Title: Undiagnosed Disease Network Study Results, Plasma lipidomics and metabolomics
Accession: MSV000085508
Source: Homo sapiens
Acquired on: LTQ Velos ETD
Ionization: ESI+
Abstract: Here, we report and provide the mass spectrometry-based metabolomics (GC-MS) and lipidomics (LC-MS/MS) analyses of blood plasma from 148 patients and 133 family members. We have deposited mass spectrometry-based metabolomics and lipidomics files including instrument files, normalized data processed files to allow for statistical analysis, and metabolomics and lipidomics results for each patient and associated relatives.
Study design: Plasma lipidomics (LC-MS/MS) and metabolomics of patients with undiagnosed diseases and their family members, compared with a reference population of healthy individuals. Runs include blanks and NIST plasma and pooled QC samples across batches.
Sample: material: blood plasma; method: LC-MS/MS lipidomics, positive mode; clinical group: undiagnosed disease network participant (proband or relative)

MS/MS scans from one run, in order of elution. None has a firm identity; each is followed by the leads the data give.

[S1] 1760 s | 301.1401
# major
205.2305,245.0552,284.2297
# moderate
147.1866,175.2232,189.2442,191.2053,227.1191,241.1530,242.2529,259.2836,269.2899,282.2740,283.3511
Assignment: Best ion formula, uncertain: C16H22NaO4+. This scan alone may not settle the call. Much of the strong signal is not assigned to this ion.

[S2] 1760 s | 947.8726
# major
648.5978,674.6138
# moderate
95.0851 [C7H11+],97.1007 [C7H13+],109.1005 [C8H13+],265.2509,575.5030 [C37H67O4+],576.5103 [C37H68O4+•],577.5172 [C37H69O4+],578.5223,607.6793,647.5914 [C37H79N2O6+],650.6191,673.6100
Assignment: Best ion formula, uncertain: C59H115N2O6+. This ion alone may not settle the call.

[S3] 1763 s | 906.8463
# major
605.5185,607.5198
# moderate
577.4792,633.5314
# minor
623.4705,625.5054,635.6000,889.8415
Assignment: Best ion formula, uncertain: C57H112NO6+. Much of the strong signal is not assigned to this ion.

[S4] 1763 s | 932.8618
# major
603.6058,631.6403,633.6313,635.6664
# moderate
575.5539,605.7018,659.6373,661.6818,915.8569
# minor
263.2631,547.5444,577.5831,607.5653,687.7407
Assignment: Ion formula C59H114NO6+; adduct and structure open.

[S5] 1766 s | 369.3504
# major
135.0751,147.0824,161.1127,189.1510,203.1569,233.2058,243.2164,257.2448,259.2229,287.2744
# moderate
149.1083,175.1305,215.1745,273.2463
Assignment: Best ion formula, uncertain: C27H45+. This scan alone may not settle the call. Much of the strong signal is not assigned to this ion.

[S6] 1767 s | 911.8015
# major
911.8007 [C57H108NaO6+ (precursor)]
# moderate
605.5494,627.5318 [C39H72NaO4+]
# minor
95.0851 [C7H11+],109.1012 [C8H13+],577.5182,599.5007 [C37H68NaO4+],606.5541,607.5656 [C39H75O4+],629.5466 [C39H74NaO4+],633.5796,635.5975 [C41H79O4+],655.5626 [C41H76NaO4+],657.5779 [C41H78NaO4+]
Assignment: C57H108NaO6+; most likely C57H108O6 as [M+Na]+. No structure assigned. Class: Glycerolipids.

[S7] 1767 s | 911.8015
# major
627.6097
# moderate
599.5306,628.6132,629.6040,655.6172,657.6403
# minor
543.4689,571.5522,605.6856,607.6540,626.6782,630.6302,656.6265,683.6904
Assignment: Ion formula C57H108NaO6+; adduct and structure open. This scan alone may not settle the call.

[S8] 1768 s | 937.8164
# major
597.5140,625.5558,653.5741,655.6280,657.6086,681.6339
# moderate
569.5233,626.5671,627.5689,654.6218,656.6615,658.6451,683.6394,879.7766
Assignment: Ion formula C59H110NaO6+; adduct and structure open. This scan alone may not settle the call.

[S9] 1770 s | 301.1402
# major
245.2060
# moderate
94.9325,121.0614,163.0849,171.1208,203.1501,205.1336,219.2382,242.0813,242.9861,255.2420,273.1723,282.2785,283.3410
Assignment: Best ion formula, uncertain: C16H22NaO4+. This scan alone may not settle the call. Much of the strong signal is not assigned to this ion.

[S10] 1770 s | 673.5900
# major
673.5851 [C45H78NaO2+ (precursor)]
# moderate
303.2294 [C18H32NaO2+],304.2326,305.2449 [C18H34NaO2+],369.3510 [C27H45+]
# minor
95.0852,109.1011,135.1171,147.1167 [C11H15+],149.1323,161.1323 [C12H17+],175.1479,243.2106,370.3545
Assignment: Tentatively the lipid CE 18:1 (C45H78O2, [M+Na]+).

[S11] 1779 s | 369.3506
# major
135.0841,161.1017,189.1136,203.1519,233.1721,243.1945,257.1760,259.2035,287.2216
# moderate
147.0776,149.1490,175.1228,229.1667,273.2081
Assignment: Best ion formula, uncertain: C27H45+. This scan alone may not settle the call. Much of the strong signal is not assigned to this ion.

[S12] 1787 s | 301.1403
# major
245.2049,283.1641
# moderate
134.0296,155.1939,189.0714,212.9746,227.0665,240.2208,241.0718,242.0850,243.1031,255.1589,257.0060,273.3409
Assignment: Best ion formula, uncertain: C16H22NaO4+. This scan alone may not settle the call. Much of the strong signal is not assigned to this ion.

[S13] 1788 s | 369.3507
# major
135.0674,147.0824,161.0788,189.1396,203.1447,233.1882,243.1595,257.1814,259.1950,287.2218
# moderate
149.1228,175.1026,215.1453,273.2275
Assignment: Ion formula C27H45+; adduct and structure open. This scan alone may not settle the call. Much of the strong signal is not assigned to this ion.

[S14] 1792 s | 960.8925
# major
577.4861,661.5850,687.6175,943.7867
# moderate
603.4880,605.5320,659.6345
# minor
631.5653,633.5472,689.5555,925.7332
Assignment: Ion formula C61H118NO6+; adduct and structure open. Much of the strong signal is not assigned to this ion.

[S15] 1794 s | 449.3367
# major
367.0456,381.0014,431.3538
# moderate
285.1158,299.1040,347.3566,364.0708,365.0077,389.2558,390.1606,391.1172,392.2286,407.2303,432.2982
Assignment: Best ion formula, uncertain: C26H45N2O4+. This scan alone may not settle the call. Much of the strong signal is not assigned to this ion.

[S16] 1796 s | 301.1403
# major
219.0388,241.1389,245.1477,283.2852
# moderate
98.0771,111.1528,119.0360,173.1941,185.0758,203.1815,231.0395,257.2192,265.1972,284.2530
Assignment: Best ion formula, uncertain: C16H22NaO4+. This scan alone may not settle the call. Much of the strong signal is not assigned to this ion.

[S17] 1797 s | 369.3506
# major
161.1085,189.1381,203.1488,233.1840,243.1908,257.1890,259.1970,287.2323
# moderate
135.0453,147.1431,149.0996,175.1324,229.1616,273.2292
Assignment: Ion formula C27H45+; adduct and structure open. This scan alone may not settle the call. Much of the strong signal is not assigned to this ion.

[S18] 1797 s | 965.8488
# major
625.5778 [C39H77O5+],683.6649 [C45H88NaO2+]
# moderate
661.6817,684.6262,709.6826
# minor
597.5389,599.5664,603.5980,626.5734,627.6035,653.6004,655.6609,681.6713,711.7054
Assignment: Best ion formula, uncertain: C61H114NaO6+.

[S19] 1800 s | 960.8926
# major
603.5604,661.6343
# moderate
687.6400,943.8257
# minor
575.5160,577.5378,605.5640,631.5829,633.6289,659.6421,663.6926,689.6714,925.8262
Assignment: Best ion formula, uncertain: C61H118NO6+.

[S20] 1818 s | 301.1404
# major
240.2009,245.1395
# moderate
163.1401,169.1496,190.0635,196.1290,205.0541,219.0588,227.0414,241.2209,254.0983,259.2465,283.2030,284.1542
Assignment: Best ion formula, uncertain: C16H22NaO4+. This scan alone may not settle the call. Much of the strong signal is not assigned to this ion.

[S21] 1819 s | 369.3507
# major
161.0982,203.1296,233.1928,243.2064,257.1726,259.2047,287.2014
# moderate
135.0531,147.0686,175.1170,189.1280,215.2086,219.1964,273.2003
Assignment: Best ion formula, uncertain: C27H45+. This scan alone may not settle the call. Much of the strong signal is not assigned to this ion.

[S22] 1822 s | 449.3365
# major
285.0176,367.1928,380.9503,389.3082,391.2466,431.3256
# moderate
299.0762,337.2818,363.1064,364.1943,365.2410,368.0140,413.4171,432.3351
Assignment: Best ion formula, uncertain: C26H45N2O4+. Much of the strong signal is not assigned to this ion.

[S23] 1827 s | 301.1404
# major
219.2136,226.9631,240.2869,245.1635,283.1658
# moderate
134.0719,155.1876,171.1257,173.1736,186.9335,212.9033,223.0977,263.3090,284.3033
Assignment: Best ion formula, uncertain: C16H22NaO4+. This scan alone may not settle the call. Much of the strong signal is not assigned to this ion.

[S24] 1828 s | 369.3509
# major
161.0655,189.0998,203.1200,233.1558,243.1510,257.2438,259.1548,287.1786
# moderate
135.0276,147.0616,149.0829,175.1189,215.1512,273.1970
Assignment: Ion formula C27H45+; adduct and structure open. This scan alone may not settle the call. Much of the strong signal is not assigned to this ion.

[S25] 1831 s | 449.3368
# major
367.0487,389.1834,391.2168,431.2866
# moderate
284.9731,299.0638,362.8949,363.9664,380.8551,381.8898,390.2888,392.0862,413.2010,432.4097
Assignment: Best ion formula, uncertain: C26H45N2O4+. This scan alone may not settle the call. Much of the strong signal is not assigned to this ion.

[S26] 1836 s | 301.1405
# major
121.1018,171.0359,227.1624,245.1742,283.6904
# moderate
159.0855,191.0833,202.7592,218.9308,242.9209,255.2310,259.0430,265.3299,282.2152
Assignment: Best ion formula, uncertain: C16H22NaO4+. This scan alone may not settle the call. Much of the strong signal is not assigned to this ion.

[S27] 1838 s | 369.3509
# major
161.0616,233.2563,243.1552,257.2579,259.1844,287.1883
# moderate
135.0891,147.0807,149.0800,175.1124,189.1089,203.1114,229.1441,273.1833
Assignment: Ion formula C27H45+; adduct and structure open. This scan alone may not settle the call. Much of the strong signal is not assigned to this ion.

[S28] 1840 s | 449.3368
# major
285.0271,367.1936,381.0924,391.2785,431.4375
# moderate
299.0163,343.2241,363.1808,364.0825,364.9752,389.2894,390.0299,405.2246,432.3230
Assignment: Best ion formula, uncertain: C26H45N2O4+. This scan alone may not settle the call. Much of the strong signal is not assigned to this ion.

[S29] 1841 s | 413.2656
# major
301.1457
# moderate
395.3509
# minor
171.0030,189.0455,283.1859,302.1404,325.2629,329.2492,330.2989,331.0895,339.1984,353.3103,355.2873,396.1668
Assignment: C24H38NaO4+; most likely C24H38O4 as [M+Na]+. No structure assigned. Much of the strong signal is not assigned to this ion.
